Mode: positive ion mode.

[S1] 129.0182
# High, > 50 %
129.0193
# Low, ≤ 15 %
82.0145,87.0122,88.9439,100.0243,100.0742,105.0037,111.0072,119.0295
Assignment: Ion formula probably C5H5O4+. Retention time: 0.4 min.

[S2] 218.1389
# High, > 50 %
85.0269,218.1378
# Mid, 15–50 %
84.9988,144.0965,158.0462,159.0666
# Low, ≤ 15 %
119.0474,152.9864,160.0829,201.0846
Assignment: The ion is C10H20NO4+. Some main peaks are unassigned, so the spectrum may be mixed. Retention time: 0.6 min.

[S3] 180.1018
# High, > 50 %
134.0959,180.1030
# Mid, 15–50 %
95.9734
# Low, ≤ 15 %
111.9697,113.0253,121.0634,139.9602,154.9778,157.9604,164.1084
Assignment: Ion C10H14NO2+, likely [M+H]+ of C10H13NO2; structure open. Retention time: 0.8 min.

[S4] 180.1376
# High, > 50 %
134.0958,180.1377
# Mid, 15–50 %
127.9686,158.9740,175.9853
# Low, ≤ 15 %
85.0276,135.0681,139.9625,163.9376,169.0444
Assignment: Mass differences fit C2H6O to 134.0958. Formula: undetermined. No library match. Retention time: 0.8 min.

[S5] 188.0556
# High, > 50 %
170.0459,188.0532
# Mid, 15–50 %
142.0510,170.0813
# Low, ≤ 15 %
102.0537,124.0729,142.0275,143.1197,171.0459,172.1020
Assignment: Mass differences fit H2O to 170.0459, CH2O2 to 142.0510. Formula: undetermined. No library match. Retention time: 0.4 min.

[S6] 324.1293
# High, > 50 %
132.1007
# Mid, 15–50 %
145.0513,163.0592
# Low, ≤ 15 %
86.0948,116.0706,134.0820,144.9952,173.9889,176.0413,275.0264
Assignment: Ion formula probably C12H22NO9+. This ion alone may not settle the call. Retention time: 0.4 min.

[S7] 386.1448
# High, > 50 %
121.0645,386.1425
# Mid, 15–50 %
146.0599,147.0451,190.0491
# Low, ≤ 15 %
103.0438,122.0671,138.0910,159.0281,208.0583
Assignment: Low-mass fragments fit 146.0599 C9H8NO+, 121.0645 C8H9O+. Formula: undetermined. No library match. Retention time: 1.2 min.

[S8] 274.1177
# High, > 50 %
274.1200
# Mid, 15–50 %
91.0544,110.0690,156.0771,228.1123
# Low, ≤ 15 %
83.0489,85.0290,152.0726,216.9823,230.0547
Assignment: Mass differences fit CH2O2 to 228.1123. Low-mass fragments fit 156.0771 C6H10N3O2+, 91.0544 C7H7+, 85.0290 C4H5O2+, 83.0489 C5H7O+. Often a marker: 91.0544 (benzyl or tropylium); isomers are possible. Formula: undetermined. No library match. Retention time: 1.3 min.

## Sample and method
Organism or sample type: Citrus sinensis
Mass spectrometer: maXis 4G
Study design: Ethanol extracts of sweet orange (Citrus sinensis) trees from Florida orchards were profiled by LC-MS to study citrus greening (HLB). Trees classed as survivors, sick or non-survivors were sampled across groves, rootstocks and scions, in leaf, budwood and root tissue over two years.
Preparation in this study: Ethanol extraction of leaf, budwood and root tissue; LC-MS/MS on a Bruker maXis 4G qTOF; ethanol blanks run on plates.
Disease rating: 4
Health: Sick
Setting: orchard grove
Strain: Valencia scion
Genotype: rootstock Swingle
Material: Roots
Extract: ethanol
Data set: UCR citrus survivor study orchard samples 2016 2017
